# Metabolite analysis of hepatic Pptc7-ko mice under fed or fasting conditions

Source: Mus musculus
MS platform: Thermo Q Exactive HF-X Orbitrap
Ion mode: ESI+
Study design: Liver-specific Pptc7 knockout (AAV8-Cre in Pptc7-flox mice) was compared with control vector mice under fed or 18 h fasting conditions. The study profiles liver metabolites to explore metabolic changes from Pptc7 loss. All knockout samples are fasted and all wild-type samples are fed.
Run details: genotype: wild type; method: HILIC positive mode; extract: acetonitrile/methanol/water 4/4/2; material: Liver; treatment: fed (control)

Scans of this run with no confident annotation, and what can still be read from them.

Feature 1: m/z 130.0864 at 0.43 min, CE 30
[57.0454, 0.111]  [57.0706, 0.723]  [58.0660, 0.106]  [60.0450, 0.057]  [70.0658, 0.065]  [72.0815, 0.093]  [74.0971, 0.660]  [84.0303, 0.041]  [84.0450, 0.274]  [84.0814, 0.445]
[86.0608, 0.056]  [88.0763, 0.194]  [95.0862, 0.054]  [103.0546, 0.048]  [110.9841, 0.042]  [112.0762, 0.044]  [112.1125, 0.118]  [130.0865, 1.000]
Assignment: Likely formula C6H11NO2 ([M+H]+, ion C6H12NO2+). The spectrum may be mixed.
Assigned peaks: 57.0706: C4H9+ (loss of C2H3NO2) | 58.0660: C3H8N+ (loss of C3H4O2) | 60.0450: C2H6NO+ (loss of C4H6O) | 70.0658: C4H8N+ (loss of C2H4O2) | 72.0815: C4H10N+ (loss of C2H2O2) | 74.0971: C4H12N+ (loss of C2O2) | 84.0450: C4H6NO+ (loss of C2H6O) | 84.0814: C5H10N+ (loss of CH2O2) | 86.0608: C4H8NO+ (loss of C2H4O) | 88.0763: C4H10NO+ (loss of C2H2O) | 112.0762: C6H10NO+ (loss of H2O) | 130.0865: precursor
Chance of each structure for C6H11NO2 [M+H]+: Pipecolic acid, O=C(O)C1CCCCN1 (0.17) | N-(2-methylpropyl)-2-oxoacetamide, CC(C)CNC(=O)C=O (0.04) | not listed (0.79)

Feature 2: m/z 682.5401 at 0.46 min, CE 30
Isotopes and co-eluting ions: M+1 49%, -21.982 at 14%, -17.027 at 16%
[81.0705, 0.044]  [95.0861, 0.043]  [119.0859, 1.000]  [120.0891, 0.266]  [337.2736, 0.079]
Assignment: Best ion formula, uncertain: C43H72NO5+.
Assigned peaks: 81.0705: C6H9+ | 95.0861: C7H11+ | 119.0859: C9H11+

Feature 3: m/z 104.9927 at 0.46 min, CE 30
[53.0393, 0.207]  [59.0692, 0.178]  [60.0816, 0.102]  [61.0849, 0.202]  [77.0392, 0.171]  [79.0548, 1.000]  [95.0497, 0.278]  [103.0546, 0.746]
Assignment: No formula scored well. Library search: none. The spectrum may be mixed.

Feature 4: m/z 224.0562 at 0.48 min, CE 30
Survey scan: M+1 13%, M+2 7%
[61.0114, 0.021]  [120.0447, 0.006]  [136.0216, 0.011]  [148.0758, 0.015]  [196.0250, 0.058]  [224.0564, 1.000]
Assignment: Best ion formula, uncertain: C11H14NS2+.
Assigned peaks: 61.0114: C2H5S+ | 136.0216: C7H6NS+ (loss of C4H8S) | 196.0250: C9H10NS2+ (loss of C2H4) | 224.0564: precursor

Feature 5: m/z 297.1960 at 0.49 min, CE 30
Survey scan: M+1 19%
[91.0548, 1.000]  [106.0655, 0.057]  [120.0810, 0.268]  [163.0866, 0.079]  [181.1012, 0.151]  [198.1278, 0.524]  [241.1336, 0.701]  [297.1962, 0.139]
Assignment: [M+H]+ of C19H24N2O, probably 1,1-dibenzyl-3-tert-butylurea, CC(C)(C)NC(=O)N(Cc1ccccc1)Cc1ccccc1.
Assigned peaks: 91.0548: C7H7+ benzyl/tropylium | 106.0655: C7H8N+ | 120.0810: C8H10N+ | 163.0866: C9H11N2O+ | 181.1012: C14H13+ | 198.1278: C14H16N+ from *N(Cc1ccccc1)Cc1ccccc1 | 241.1336: C15H17N2O+ from *NC(=O)N(Cc1ccccc1)Cc1ccccc1 | 297.1962: precursor
Chance of each structure for C19H24N2O [M+H]+: 1,1-dibenzyl-3-tert-butylurea, CC(C)(C)NC(=O)N(Cc1ccccc1)Cc1ccccc1 (0.78) | not listed (0.22)

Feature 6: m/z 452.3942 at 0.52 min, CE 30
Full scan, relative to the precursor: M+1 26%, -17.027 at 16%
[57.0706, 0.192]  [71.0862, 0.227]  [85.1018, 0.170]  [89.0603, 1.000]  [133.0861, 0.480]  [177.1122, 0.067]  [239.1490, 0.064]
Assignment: [M+NH4]+ of C24H50O6; a weak lead is CCCCCCCCCCCCCCOCCOCCOCCOCCOCCO or something close to it.
Assigned peaks: 57.0706: C4H9+ | 71.0862: C5H11+ | 85.1018: C6H13+ | 239.1490: C10H23O6+
Chance of each structure for C24H50O6 [M+NH4]+: CCCCCCCCCCCCCCOCCOCCOCCOCCOCCO (0.54) | not listed (0.46)

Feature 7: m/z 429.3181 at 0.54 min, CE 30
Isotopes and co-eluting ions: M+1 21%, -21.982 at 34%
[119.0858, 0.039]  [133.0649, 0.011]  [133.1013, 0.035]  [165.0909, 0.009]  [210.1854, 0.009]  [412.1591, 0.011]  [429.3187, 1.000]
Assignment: [M+Na]+ of C22H46O6; a weak lead is Laureth-5, CCCCCCCCCCCCOCCOCCOCCOCCOCCO or something close to it. Another ion of the same compound would help confirm this.
Assigned peaks: 119.0858: C9H11+ | 133.0649: C9H9O+ | 133.1013: C10H13+ | 165.0909: C10H13O2+ | 429.3187: precursor

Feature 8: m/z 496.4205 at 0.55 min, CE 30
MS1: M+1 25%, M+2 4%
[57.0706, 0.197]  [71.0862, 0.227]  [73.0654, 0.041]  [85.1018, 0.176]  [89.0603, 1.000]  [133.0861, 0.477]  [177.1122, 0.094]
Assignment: [M+NH4]+ of C26H54O7; a weak lead is 3,6,9,12,15,18-Hexaoxadotriacontan-1-ol, CCCCCCCCCCCCCCOCCOCCOCCOCCOCCOCCO or something close to it. Class: Organooxygen compounds.
Assigned peaks: 57.0706: C4H9+ | 71.0862: C5H11+ | 73.0654: C4H9O+ | 85.1018: C6H13+
Chance of each structure for C26H54O7 [M+NH4]+: 3,6,9,12,15,18-Hexaoxadotriacontan-1-ol, CCCCCCCCCCCCCCOCCOCCOCCOCCOCCOCCO (0.59) | not listed (0.41)

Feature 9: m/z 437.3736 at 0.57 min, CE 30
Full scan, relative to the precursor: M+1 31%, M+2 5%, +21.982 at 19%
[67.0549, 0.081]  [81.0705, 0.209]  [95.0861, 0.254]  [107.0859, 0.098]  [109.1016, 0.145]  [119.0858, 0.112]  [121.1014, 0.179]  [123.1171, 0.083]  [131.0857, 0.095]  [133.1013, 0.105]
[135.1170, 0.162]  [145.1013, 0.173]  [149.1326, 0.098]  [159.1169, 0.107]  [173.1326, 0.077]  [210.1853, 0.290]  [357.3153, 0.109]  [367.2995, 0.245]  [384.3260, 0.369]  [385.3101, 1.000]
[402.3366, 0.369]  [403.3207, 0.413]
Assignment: Small ions: 173.1326 C13H17+, 149.1326 C11H17+, 145.1013 C11H13+, 135.1170 C10H15+, 133.1013 C10H13+, 131.0857 C10H11+, 123.1171 C9H15+, 121.1014 C9H13+, 119.0858 C9H11+, 109.1016 C8H13+, 107.0859 C8H11+, 95.0861 C7H11+, 81.0705 C6H9+, 67.0549 C5H7+. No formula scored well. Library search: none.

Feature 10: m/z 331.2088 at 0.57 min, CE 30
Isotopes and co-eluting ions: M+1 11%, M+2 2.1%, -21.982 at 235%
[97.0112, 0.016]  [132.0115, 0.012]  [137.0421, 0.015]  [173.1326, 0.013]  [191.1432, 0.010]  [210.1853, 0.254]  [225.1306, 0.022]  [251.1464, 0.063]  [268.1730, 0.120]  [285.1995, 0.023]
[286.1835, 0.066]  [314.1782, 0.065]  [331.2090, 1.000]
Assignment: Ion formula C15H32NaO6+; adduct and structure open. Another ion of the same compound would help confirm this.

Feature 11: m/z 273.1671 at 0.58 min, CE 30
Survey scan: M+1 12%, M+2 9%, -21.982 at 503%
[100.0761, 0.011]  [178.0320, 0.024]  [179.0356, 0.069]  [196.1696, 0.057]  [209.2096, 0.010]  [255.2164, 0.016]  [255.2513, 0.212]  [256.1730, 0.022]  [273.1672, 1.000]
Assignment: Ion formula C12H26NaO5+; adduct and structure open. Another ion of the same compound would help confirm this.

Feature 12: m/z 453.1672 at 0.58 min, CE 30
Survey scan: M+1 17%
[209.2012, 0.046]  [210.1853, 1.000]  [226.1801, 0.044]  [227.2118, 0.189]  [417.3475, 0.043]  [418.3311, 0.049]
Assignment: Best ion formula, uncertain: C24H30KO6+. A better scan would help confirm this. Much of the strong signal is not assigned to this ion.

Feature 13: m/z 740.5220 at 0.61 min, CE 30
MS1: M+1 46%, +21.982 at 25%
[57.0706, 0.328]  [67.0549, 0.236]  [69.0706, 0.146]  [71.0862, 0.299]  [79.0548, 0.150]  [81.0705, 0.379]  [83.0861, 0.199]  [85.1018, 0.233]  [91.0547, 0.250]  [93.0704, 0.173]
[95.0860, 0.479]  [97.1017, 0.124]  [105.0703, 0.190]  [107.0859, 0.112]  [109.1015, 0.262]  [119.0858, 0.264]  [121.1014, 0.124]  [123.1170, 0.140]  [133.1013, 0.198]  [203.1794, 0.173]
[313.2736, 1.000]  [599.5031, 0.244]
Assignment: Ion formula C41H75NO8P+; adduct and structure open.
Assigned peaks: 57.0706: C4H9+ | 67.0549: C5H7+ | 69.0706: C5H9+ | 71.0862: C5H11+ | 79.0548: C6H7+ | 81.0705: C6H9+ | 83.0861: C6H11+ | 85.1018: C6H13+ | 91.0547: C7H7+ | 93.0704: C7H9+ | 95.0860: C7H11+ | 97.1017: C7H13+ | 105.0703: C8H9+ | 107.0859: C8H11+ | 109.1015: C8H13+ | 119.0858: C9H11+ | 121.1014: C9H13+ | 123.1170: C9H15+ | 133.1013: C10H13+ | 203.1794: C15H23+

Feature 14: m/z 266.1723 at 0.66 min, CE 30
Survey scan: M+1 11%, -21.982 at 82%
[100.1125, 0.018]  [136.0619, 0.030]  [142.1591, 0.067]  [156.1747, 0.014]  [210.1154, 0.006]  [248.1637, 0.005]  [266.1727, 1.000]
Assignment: Best ion formula, uncertain: C13H25NNaO3+. Another ion of the same compound would help confirm this.
Assigned peaks: 100.1125: C6H14N+ | 142.1591: C9H20N+ | 156.1747: C10H22N+ | 248.1637: C13H23NNaO2+ (loss of H2O) | 266.1727: precursor

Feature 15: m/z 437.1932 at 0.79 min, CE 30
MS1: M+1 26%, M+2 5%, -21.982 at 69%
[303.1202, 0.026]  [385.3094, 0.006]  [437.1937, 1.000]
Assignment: Best ion formula, uncertain: C24H30NaO6+. A better scan would help confirm this.
